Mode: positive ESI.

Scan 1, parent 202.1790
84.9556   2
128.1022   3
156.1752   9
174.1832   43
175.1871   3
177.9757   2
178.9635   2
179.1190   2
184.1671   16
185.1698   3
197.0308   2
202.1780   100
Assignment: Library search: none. Formula: undetermined. Precursor loses H2O to 184.1671, CO to 174.1832. Fragments with one fitting formula: 156.1752 C10H22N+. RT = 271 s

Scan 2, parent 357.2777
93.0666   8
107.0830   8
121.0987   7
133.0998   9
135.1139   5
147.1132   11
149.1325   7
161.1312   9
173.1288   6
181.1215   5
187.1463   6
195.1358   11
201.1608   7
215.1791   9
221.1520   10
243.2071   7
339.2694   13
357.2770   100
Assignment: The ion is C24H37O2+. RT = 272 s

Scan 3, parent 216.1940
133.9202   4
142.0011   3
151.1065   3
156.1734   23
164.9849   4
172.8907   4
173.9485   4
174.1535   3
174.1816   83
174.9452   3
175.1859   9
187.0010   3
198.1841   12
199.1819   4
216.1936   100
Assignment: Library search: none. Formula: undetermined. Precursor loses H2O to 198.1841, C2H4O2 to 156.1734. Fragments with one fitting formula: 156.1734 C10H22N+. RT = 275 s

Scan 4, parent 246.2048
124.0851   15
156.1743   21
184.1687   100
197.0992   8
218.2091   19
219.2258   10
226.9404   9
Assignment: Ion C13H28NO3+, likely [M+H]+ of C13H27NO3; structure open. A better scan would help confirm this. RT = 276 s.
Annotated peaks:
  184.1687: C11H22NO+ loss of C2H6O2
  156.1743: C10H22N+ loss of C3H6O3

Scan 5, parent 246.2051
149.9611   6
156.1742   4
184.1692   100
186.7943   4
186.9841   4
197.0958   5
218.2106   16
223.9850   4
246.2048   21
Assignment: Ion C13H28NO3+, likely [M+H]+ of C13H27NO3; structure open. RT = 277 s.
Annotated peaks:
  246.2048: precursor
  218.2106: C12H28NO2+ loss of CO
  184.1692: C11H22NO+ loss of C2H6O2

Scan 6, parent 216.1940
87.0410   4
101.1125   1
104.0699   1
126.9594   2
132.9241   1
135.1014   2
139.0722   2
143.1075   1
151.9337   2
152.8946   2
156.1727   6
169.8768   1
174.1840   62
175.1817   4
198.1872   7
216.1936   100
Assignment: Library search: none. Formula: undetermined. Precursor loses C2H2O to 174.1840. Fragments with one fitting formula: 174.1840 C10H24NO+. RT = 277 s

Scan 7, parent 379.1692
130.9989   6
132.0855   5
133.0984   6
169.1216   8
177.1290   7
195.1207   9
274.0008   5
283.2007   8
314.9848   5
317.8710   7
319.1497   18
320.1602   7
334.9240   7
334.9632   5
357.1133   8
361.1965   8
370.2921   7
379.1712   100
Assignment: Best ion formula, uncertain: C21H25F2O4+. A better scan would help confirm this. RT = 278 s

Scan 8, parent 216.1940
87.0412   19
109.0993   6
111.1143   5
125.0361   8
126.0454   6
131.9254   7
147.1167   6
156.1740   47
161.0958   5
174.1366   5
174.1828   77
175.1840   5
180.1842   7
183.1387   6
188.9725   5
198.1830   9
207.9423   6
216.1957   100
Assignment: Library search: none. Formula: undetermined. Precursor loses H2O to 198.1830, C2H2O to 174.1828. Fragments with one fitting formula: 156.1740 C10H22N+. RT = 278 s

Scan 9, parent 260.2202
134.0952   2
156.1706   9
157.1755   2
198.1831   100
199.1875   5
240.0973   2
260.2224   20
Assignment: Best ion formula, uncertain: C14H30NO3+. A better scan would help confirm this. Some main peaks are unassigned, so the spectrum may be mixed. RT = 281 s

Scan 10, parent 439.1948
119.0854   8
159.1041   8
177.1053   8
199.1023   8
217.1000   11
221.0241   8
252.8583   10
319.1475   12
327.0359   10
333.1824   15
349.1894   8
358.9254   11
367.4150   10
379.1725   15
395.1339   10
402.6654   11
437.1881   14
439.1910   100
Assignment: Best ion formula, uncertain: C20H32NaO9+. A better scan would help confirm this. RT = 281 s

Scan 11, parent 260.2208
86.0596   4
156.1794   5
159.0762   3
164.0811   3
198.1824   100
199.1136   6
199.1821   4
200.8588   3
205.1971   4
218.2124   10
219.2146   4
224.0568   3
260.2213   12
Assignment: Best ion formula, uncertain: C14H30NO3+. A better scan would help confirm this. Some main peaks are unassigned, so the spectrum may be mixed. RT = 282 s

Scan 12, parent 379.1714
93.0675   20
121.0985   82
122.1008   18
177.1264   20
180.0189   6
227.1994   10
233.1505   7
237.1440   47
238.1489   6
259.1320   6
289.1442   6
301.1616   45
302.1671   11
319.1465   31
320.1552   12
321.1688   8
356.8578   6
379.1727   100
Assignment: Ion C18H28NaO7+, likely [M+Na]+ of C18H28O7; structure open. RT = 283 s

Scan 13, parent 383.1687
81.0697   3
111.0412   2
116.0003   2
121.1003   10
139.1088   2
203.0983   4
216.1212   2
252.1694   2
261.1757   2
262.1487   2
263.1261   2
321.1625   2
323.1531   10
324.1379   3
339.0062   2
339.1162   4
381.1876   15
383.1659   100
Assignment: Best ion formula, uncertain: C17H28NaO8+. A better scan would help confirm this. RT = 284 s

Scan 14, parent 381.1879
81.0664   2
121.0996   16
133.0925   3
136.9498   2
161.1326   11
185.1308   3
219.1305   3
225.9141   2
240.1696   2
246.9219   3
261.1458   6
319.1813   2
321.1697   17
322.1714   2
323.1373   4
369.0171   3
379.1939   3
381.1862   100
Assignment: Best ion formula, uncertain: C18H30NaO7+. RT = 286 s

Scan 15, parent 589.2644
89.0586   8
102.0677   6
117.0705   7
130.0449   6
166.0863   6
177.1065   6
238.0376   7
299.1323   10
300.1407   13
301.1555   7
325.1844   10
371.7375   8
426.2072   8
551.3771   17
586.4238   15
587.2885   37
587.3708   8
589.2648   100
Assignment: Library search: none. Formula: undetermined. Fragments with one fitting formula: 117.0705 C9H9+, 89.0586 C4H9O2+. Often a marker: 89.0586 (polyethylene glycol unit); isomers are possible. RT = 286 s

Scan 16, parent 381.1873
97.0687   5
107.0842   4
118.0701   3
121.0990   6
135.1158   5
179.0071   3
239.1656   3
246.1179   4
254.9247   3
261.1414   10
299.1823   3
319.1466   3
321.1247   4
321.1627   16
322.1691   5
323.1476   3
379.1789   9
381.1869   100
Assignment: Best ion formula, uncertain: C18H30NaO7+. A better scan would help confirm this. RT = 286 s

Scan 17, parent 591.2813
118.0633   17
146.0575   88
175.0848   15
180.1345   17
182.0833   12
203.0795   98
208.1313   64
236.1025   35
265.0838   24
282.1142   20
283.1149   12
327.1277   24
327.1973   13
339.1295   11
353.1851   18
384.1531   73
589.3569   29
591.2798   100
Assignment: Best ion formula, uncertain: C32H39N4O7+. RT = 290 s.
Annotated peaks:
  591.2798: precursor
  384.1531: C20H22N3O5+
  353.1851: C21H25N2O3+
  339.1295: C14H19N4O6+
  327.1277: C13H19N4O6+
  283.1149: C12H17N3O5+•
  282.1142: C20H14N2+•
  236.1025: C11H14N3O3+
  182.0833: C12H10N2+•
  180.1345: C6H18N3O3+

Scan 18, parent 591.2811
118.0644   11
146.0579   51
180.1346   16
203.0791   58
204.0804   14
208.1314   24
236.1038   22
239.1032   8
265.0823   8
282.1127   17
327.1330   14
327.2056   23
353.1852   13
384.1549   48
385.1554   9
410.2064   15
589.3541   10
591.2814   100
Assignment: Best ion formula, uncertain: C32H39N4O7+. RT = 291 s.
Annotated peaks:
  591.2814: precursor
  410.2064: C23H28N3O4+ loss of C9H11NO3
  384.1549: C20H22N3O5+
  353.1852: C21H25N2O3+
  327.2056: C20H27N2O2+
  327.1330: C18H19N2O4+
  282.1127: C17H16NO3+
  265.0823: C12H13N2O5+
  239.1032: C11H15N2O4+
  180.1346: C6H18N3O3+
  118.0644: C8H8N+

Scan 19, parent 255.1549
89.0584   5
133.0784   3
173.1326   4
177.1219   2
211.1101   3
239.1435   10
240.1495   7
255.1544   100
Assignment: Best ion formula, uncertain: C12H24NaO4+. A better scan would help confirm this. RT = 291 s

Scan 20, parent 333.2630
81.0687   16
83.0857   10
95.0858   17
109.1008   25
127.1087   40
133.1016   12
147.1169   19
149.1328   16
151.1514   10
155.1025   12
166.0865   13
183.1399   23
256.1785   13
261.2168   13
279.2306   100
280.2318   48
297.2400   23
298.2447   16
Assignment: Best ion formula, uncertain: C18H37O5+. RT = 294 s.
Annotated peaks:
  297.2400: C18H33O3+ loss of 2 H2O
  279.2306: C18H31O2+ loss of 3 H2O
  149.1328: C11H17+ loss of C7H20O5
  147.1169: C11H15+ loss of C7H22O5
  133.1016: C10H13+
  109.1008: C8H13+
  95.0858: C7H11+
  83.0857: C6H11+
  81.0687: C6H9+

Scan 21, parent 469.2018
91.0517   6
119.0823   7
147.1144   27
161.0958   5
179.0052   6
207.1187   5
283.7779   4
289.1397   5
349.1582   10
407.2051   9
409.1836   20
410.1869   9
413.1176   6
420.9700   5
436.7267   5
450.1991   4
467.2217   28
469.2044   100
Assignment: Best ion formula, uncertain: C21H34NaO10+. A better scan would help confirm this. RT = 297 s

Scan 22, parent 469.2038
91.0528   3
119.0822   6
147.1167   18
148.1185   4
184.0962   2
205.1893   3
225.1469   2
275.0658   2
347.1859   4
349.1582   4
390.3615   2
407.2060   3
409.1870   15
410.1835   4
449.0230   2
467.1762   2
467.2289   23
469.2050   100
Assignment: The ion is C21H34NaO10+. A better scan would help confirm this. RT = 298 s.
Annotated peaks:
  469.2050: precursor
  409.1870: C21H29O8+ loss of H5NaO2
  347.1859: C20H27O5+ loss of CH7NaO5
  147.1167: C11H15+

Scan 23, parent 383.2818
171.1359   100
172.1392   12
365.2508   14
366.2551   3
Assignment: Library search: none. Candidate ion formulas, none certain: C23H35N4O+ (55% of fragment height); C20H39N4OS+ (78% of fragment height). RT = 299 s

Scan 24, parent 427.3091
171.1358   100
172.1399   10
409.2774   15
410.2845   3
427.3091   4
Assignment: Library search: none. Candidate ion formulas, none certain: C22H43N4O2S+ (81% of fragment height); C25H39N4O2+ (55% of fragment height). RT = 300 s

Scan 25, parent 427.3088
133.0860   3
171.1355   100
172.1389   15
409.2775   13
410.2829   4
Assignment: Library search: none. Candidate ion formulas, none certain: C22H43N4O2S+ (73% of fragment height). RT = 302 s

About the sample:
Source: Homo sapiens
MS platform: maXis impact HD
Extract: 90% ethanol-water
Method: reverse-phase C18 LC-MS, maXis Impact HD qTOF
Material: stool (fecal swab)
Dataset: American Gut Phase 1 - Metabolomics
Tags: human, stool, fecal, metabolome
